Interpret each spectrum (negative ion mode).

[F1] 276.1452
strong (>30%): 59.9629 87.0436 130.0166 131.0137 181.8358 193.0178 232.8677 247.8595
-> Tentatively the lipid CAR 4:0 (C11H21NO4, [M+HCOO]-). Some main peaks are unassigned, so the spectrum may be mixed. Retention time: 4.2 min. Collision energy 30.

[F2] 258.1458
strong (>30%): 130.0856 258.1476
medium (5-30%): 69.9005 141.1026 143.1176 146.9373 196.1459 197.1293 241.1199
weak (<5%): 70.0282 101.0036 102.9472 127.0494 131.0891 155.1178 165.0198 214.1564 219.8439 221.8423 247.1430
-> Candidate ion formulas, none certain: C11H20N3O4- (30% of fragment height). If right, neutral C11H21N3O4, [M-H]-. Under C11H20N3O4-: fragment formulas: 155.1178 C8H15N2O-, 143.1176 C7H15N2O-, 141.1026 C7H13N2O-, 130.0856 C6H12NO2-. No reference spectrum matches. Retention time: 4.2 min. Collision energy 30.

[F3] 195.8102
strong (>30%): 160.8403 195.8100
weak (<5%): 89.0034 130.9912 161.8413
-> Reads as inorganic or metal-containing ion. Confidence 0.80. Retention time: 4.2 min. Collision energy 30.

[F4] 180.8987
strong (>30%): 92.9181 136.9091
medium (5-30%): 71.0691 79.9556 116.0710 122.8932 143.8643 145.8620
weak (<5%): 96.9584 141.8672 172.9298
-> Reads as inorganic or metal-containing ion. Confidence 0.80. Retention time: 4.3 min. Collision energy 30.

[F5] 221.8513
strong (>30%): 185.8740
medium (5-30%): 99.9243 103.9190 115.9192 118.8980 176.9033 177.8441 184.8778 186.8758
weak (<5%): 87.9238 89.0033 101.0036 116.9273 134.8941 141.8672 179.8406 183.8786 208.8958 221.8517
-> Reads as inorganic or metal-containing ion. Confidence 0.80. Retention time: 4.3 min. Collision energy 30.

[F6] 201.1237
strong (>30%): 157.1328 [C8H17N2O- loss of CO2] 201.1240 [precursor]
medium (5-30%): 130.0856 [C6H12NO2- loss of C3H5NO] 164.8347
weak (<5%): 87.0553 [C3H7N2O- loss of C6H10O2] 101.0036 127.8683 131.0891 140.1064 157.8621 158.1373 159.8580 166.8321
-> Tentatively Ala-Leu, CC(C)CC(NC(=O)C(C)N)C(=O)O or a related isomer (C9H18N2O3, [M-H]-). Likely class: Carboxylic acids and derivatives. Confidence 0.54. Retention time: 4.3 min. Collision energy 30.
Ranked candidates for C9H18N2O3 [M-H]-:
- Ala-Leu, CC(C)CC(NC(=O)C(C)N)C(=O)O (54%)
- Ala-Ile, CCC(C)C(NC(=O)C(C)N)C(=O)O (12%)
- other (34%)

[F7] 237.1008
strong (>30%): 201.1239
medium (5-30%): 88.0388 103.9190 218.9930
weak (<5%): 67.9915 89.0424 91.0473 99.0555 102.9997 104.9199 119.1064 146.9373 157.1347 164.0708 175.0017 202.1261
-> Ion formula C9H18ClN2O3-; adduct and structure open. This ion alone may not settle the call. Retention time: 4.3 min. Collision energy 30.

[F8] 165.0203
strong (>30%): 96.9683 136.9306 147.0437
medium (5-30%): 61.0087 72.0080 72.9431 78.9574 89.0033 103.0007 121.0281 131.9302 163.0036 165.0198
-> Ion formula probably C8H5O4-. The call may need more than this one scan. Retention time: 4.3 min. Collision energy 30.

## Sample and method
Species: Homo sapiens
Acquired on: Agilent 6545 QTOF
This injection: genotype: KDM2B knockdown (shKDM2B); material: breast cancer cells; strain: MDA-MB-231; extract: 80% methanol; chromatography: Reversed phase; Agilent InfityLab Poroshell 120 SB-C18 (100 x 2.1mm, 2.7um)
Study: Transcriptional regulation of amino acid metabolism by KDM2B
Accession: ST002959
